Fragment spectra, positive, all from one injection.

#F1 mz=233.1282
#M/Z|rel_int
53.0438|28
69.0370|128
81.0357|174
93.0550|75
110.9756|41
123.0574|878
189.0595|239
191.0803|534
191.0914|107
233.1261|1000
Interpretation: Mass differences fit C3H6 to 191.0803. It comes off at 1081 s.

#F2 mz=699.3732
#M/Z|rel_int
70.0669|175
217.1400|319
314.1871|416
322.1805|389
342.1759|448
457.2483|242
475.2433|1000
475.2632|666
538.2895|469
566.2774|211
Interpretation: Candidate ion formulas, none certain: C41H49F2N4O4+, score 0.34; C38H50F3N4O5+, score 0.34. It comes off at 1078 s.

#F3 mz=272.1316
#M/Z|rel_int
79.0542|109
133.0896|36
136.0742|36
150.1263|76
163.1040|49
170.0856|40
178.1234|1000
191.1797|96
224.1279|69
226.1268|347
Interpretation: Best ion formula, uncertain: C13H22NO3S+. (p = 0.55). It comes off at 1075 s.
Fragment ions: 79.0542 = C6H7+ loss of C7H15NO3S; 178.1234 = C11H16NO+ loss of C2H6O2S; 224.1279 = C12H18NO3+ loss of CH4S; 226.1268 = C12H20NOS+ loss of CH2O2

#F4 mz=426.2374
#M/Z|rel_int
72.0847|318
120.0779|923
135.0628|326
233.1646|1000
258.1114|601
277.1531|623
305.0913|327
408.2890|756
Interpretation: Likely formula C22H33N3O4 ([M+Na]+, ion C22H33N3NaO4+). Another ion of the same compound would help confirm this. (p = 0.85). It comes off at 1073 s.
Fragment ions: 233.1646 = C14H21N2O+ loss of C8H12NNaO3

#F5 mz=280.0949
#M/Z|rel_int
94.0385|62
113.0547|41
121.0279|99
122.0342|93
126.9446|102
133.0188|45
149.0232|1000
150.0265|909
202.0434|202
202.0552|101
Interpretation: Composition C15H15NNaO3+; not identified further. Another ion of the same compound would help confirm this. It comes off at 1079 s.

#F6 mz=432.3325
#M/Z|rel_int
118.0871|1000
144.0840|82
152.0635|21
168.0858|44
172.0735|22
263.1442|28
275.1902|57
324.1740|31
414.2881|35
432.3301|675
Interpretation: Fragments with one fitting formula: 118.0871 C5H12NO2+. Candidate ion formulas, none certain: C23H46NO6+, score 0.38. It comes off at 1080 s.

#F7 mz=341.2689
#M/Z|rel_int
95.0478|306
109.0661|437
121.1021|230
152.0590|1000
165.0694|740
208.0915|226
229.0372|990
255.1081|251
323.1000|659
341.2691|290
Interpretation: Fragments with one fitting formula: 121.1021 C9H13+. It comes off at 1073 s.

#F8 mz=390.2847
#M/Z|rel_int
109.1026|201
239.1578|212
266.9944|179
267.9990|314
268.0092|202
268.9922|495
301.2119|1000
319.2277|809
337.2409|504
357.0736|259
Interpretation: Best ion formula, uncertain: C20H40NO6+. Much of the strong signal is not assigned to this ion. It comes off at 1089 s.

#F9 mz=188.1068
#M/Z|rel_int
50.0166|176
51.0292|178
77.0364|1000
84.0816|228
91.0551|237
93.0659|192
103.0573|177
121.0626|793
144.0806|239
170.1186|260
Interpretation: Likely formula C12H13NO ([M+H]+, ion C12H14NO+). Much of the strong signal is not assigned to this ion. It comes off at 1087 s.

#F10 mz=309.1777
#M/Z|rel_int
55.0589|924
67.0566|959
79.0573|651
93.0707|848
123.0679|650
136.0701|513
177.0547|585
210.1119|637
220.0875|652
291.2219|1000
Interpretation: Fragments with one fitting formula: 93.0707 C7H9+. It comes off at 1089 s.

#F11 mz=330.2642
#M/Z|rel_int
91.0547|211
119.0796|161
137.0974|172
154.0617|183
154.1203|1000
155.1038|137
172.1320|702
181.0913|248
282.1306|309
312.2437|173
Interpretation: Composition C18H36NO4+; not identified further. Much of the strong signal is not assigned to this ion. It comes off at 1091 s.

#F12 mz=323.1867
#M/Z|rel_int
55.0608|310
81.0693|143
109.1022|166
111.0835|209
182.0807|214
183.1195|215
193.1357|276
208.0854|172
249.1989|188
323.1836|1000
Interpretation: Fragments with one fitting formula: 109.1022 C8H13+. It comes off at 1083 s.

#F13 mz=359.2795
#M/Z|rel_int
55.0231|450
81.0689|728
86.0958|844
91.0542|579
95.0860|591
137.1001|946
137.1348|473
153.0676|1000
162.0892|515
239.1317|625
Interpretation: Fragments with one fitting formula: 95.0860 C7H11+, 91.0542 C7H7+, 86.0958 C5H12N+. Commonly read as 91.0542 (benzyl or tropylium), 86.0958 (leucine or isoleucine immonium), though other structures fit. It comes off at 1094 s.

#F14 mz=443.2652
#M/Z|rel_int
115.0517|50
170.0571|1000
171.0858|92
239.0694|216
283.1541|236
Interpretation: Best ion formula, uncertain: C24H35N4O4+. Another ion of the same compound would help confirm this. (p = 0.74). It comes off at 1076 s.
Fragment ions: 239.0694 = C15H11O3+; 283.1541 = C16H19N4O+ loss of C8H16O3

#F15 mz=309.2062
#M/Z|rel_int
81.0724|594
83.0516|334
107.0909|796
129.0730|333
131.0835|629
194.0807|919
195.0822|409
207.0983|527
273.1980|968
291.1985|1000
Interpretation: Composition C18H29O4+; not identified further. It comes off at 1075 s.

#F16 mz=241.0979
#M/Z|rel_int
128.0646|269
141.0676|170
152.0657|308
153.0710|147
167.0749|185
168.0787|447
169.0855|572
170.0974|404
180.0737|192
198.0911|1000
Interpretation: Likely formula C14H12N2O2 ([M+H]+, ion C14H13N2O2+). Much of the strong signal is not assigned to this ion. It comes off at 1082 s.

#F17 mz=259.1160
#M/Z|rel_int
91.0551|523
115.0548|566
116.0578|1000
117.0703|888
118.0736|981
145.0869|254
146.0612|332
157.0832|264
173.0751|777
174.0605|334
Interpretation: Best ion formula, uncertain: C15H16NO3+. The selected precursor is its M+1 isotope peak. It comes off at 1078 s.

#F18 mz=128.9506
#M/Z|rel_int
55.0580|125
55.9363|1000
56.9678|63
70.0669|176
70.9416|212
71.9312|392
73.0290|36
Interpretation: Reads as inorganic or metal-containing ion. (p = 0.80). It comes off at 1071 s.

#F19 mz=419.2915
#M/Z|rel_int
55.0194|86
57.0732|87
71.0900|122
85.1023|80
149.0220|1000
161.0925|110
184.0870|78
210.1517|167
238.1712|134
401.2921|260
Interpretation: Fragments with one fitting formula: 85.1023 C6H13+. It comes off at 1096 s.

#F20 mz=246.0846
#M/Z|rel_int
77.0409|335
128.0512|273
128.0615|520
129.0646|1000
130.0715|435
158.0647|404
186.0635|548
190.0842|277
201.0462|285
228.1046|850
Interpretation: Best ion formula, uncertain: C14H13O4+. The selected precursor is its M+1 isotope peak. It comes off at 1072 s.

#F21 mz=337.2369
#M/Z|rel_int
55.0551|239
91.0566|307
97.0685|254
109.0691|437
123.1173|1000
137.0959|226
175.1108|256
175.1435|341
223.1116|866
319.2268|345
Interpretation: Composition C20H33O4+; not identified further. It comes off at 1090 s.

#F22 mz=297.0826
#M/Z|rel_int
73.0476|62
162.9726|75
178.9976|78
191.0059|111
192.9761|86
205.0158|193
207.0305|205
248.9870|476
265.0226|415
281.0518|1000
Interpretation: Reads as siloxane background ion. (p = 0.95). It comes off at 1071 s.

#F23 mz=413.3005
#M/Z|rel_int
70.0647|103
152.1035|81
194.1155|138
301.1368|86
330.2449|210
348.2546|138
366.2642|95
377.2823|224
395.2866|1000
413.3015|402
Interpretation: Best ion formula, uncertain: C22H41N2O5+. It comes off at 1087 s.

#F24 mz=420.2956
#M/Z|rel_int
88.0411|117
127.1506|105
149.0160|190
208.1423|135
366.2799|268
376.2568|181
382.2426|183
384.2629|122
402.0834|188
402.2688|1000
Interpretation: No annotation. It comes off at 1095 s.

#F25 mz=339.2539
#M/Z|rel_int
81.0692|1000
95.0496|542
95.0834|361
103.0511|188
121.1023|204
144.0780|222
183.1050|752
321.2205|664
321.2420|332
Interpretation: Best ion formula, uncertain: C20H35O4+. (p = 0.69). It comes off at 1081 s.
Fragment ions: 81.0692 = C6H9+; 95.0496 = C6H7O+; 121.1023 = C9H13+; 321.2420 = C20H33O3+ loss of H2O

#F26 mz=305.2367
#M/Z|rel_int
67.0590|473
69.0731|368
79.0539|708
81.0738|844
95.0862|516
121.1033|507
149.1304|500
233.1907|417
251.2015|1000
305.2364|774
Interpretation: Fragments with one fitting formula: 95.0862 C7H11+, 79.0539 C6H7+. It comes off at 1084 s.

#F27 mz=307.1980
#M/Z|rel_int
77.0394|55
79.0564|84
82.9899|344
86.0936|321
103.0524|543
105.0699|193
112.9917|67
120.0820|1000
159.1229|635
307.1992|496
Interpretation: Fragments with one fitting formula: 159.1229 C6H15N4O+, 120.0820 C8H10N+, 105.0699 C8H9+, 77.0394 C6H5+. Commonly read as 120.0820 (phenylalanine immonium), though other structures fit. It comes off at 1095 s.

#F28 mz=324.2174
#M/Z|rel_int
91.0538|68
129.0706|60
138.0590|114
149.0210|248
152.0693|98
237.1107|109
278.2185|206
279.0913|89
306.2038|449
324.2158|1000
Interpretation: Best ion formula, uncertain: C18H30NO4+. It comes off at 1075 s.

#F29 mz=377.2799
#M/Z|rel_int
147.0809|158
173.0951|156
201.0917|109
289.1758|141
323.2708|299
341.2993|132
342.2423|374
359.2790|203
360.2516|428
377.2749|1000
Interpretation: Mass differences fit H2O + NH3 to 342.2423. Candidate ion formulas, none certain: C22H37N2O3+, score 0.91. The first would be C22H36N2O3 as [M+H]+. Under C22H37N2O3+: peaks explained: 360.2516 C22H34NO3+, 342.2423 C22H32NO2+, 323.2708 C19H35N2O2+, 201.0917 C13H13O2+, 173.0951 C12H13O+, 147.0809 C10H11O+. It comes off at 1084 s.

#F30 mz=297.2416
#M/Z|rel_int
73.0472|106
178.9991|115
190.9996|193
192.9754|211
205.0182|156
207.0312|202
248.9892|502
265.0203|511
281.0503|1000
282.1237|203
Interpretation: Reads as siloxane background ion. (p = 0.95). It comes off at 1076 s.

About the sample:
Source given for the study: vinegar
Mass spectrometer: Agilent 5977B,  TripleTOF5600
Run details: material: commercial vinegar
Dataset: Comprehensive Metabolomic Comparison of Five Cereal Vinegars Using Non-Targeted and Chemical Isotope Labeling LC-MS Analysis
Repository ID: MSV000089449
